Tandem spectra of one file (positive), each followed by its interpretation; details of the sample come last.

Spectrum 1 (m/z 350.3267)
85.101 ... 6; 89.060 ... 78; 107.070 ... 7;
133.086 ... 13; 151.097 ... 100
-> Low-mass fragments fit 151.097 C6H15O4+, 107.070 C4H11O3+, 89.060 C4H9O2+, 85.101 C6H13+. Often a marker: 89.060 (polyethylene glycol unit); isomers are possible. Retention 11.1 min.

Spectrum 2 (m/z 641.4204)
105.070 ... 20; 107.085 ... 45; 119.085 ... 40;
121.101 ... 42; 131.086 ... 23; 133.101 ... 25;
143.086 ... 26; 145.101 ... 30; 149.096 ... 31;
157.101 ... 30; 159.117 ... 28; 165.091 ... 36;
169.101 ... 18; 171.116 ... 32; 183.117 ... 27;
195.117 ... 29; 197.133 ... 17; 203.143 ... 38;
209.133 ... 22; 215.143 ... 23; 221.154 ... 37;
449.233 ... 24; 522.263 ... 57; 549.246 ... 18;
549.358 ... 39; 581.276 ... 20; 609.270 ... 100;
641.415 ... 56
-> Low-mass fragments fit 171.116 C13H15+, 169.101 C13H13+, 165.091 C10H13O2+, 159.117 C12H15+, 149.096 C10H13O+, 143.086 C11H11+, 131.086 C10H11+, 121.101 C9H13+, 119.085 C9H11+, 107.085 C8H11+, 105.070 C8H9+. Retention 11.1 min.

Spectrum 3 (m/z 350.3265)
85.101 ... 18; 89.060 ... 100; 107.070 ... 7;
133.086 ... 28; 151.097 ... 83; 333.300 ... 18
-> Low-mass fragments fit 151.097 C6H15O4+, 107.070 C4H11O3+, 89.060 C4H9O2+, 85.101 C6H13+. Often a marker: 89.060 (polyethylene glycol unit); isomers are possible. Retention 11.1 min.

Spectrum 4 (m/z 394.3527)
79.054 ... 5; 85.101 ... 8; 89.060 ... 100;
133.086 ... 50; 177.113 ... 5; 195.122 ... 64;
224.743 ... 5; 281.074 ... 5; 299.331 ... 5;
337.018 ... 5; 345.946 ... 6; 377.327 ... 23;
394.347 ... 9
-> Low-mass fragments fit 89.060 C4H9O2+, 85.101 C6H13+. Often a marker: 89.060 (polyethylene glycol unit); isomers are possible. Retention 11.2 min.

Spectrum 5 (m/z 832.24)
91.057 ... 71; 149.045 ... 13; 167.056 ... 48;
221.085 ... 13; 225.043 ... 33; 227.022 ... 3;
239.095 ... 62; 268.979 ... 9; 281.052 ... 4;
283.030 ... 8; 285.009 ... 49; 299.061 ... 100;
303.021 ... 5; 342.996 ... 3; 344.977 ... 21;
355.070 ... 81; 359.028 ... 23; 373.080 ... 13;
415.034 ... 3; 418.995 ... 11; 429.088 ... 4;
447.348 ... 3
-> Reads as siloxane background ion. Retention 11.2 min.

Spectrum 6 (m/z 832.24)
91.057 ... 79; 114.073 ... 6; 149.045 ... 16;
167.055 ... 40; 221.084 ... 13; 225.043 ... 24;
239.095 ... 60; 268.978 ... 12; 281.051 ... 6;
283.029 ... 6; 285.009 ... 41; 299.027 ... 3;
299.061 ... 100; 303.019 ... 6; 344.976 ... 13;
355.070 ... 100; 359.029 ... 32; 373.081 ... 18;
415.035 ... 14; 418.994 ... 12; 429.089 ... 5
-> Reads as siloxane background ion. Retention 11.3 min.

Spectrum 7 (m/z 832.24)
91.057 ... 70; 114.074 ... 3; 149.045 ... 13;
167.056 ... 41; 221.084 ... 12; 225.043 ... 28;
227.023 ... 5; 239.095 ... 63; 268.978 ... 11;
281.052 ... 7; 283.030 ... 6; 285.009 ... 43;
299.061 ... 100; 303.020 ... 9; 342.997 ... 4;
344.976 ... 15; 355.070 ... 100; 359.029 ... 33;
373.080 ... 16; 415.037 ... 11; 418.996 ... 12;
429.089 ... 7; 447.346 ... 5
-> Reads as siloxane background ion. Retention 11.4 min.

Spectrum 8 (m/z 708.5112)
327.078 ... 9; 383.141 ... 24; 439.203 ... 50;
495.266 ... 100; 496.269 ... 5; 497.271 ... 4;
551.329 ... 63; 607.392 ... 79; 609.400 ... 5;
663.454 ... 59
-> Unassigned. Retention 11.5 min.

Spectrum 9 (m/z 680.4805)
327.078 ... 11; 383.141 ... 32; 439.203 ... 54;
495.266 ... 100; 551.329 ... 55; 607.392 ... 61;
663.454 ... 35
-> No annotation. Retention 11.5 min.

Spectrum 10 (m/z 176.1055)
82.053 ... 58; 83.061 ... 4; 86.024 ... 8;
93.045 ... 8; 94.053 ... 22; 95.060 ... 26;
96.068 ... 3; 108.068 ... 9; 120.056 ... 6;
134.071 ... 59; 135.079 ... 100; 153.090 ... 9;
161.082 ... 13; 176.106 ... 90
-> Low-mass fragments fit 161.082 C8H9N4+, 134.071 C7H8N3+, 120.056 C6H6N3+. Retention 11.6 min.

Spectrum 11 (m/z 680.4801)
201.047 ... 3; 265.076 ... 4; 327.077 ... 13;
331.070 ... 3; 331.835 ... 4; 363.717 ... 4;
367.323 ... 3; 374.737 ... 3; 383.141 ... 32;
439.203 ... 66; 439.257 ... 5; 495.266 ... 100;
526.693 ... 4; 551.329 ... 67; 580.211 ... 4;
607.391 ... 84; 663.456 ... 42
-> Unassigned. Retention 11.6 min.

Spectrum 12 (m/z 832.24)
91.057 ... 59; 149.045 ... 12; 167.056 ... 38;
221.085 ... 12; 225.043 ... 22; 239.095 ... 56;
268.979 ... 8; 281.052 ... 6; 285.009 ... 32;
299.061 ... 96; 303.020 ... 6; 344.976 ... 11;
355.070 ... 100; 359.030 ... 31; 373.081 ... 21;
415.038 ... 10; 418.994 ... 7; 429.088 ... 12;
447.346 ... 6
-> Reads as siloxane background ion. Retention 11.6 min.

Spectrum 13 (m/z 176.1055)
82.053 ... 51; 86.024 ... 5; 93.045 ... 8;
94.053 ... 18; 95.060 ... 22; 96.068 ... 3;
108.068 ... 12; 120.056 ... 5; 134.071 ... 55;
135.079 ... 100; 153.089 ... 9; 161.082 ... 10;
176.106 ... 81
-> Low-mass fragments fit 161.082 C8H9N4+, 134.071 C7H8N3+, 120.056 C6H6N3+. Retention 11.7 min.

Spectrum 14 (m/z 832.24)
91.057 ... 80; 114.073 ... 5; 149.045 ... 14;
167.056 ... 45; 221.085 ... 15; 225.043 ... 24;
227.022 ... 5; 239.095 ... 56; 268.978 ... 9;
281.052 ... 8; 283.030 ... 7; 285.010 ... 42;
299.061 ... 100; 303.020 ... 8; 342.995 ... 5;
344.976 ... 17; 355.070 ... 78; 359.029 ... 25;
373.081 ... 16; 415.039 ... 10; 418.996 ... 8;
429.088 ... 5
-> Reads as siloxane background ion. Retention 11.7 min.

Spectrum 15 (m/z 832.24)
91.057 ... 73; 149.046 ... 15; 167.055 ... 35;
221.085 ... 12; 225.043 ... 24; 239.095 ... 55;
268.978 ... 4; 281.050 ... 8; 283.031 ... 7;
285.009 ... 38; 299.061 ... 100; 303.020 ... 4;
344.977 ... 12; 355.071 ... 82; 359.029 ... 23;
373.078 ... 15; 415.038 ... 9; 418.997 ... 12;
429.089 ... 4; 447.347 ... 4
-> Reads as siloxane background ion. Retention 11.8 min.

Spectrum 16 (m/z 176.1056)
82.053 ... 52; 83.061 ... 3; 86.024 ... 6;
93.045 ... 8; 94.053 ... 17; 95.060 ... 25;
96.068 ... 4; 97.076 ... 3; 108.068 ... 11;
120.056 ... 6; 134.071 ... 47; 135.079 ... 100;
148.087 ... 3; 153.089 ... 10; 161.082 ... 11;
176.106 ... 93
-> Low-mass fragments fit 161.082 C8H9N4+, 134.071 C7H8N3+, 120.056 C6H6N3+. Retention 11.8 min.

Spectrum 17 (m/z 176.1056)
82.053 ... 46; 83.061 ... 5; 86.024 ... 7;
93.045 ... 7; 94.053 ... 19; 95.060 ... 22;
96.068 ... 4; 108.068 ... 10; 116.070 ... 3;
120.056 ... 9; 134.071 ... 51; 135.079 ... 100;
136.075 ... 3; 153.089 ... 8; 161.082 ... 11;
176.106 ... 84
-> Low-mass fragments fit 161.082 C8H9N4+, 134.071 C7H8N3+, 120.056 C6H6N3+. Retention 11.9 min.

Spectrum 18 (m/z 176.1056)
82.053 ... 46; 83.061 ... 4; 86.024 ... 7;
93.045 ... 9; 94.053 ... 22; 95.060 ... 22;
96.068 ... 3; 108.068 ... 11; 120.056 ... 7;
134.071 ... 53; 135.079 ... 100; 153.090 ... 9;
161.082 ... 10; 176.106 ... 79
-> Low-mass fragments fit 161.082 C8H9N4+, 134.071 C7H8N3+, 120.056 C6H6N3+. Retention 12.0 min.

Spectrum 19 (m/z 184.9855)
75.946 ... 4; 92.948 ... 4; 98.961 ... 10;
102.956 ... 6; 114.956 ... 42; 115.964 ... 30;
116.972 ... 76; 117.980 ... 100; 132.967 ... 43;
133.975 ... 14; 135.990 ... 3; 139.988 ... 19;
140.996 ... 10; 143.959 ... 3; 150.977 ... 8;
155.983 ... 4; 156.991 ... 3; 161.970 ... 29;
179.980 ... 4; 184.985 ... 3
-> Reads as inorganic or metal-containing ion. Retention 12.0 min.

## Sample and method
Source given for the study: environmental samples
Acquired on: Q Exactive
Run details: material: seawater dissolved organic matter; latitude and longitude as deposited: 34.85 N, 121.60 W; extract: PPL solid-phase extraction, methanol elution; method: C18 reverse phase, positive ESI, Q Exactive
Dataset: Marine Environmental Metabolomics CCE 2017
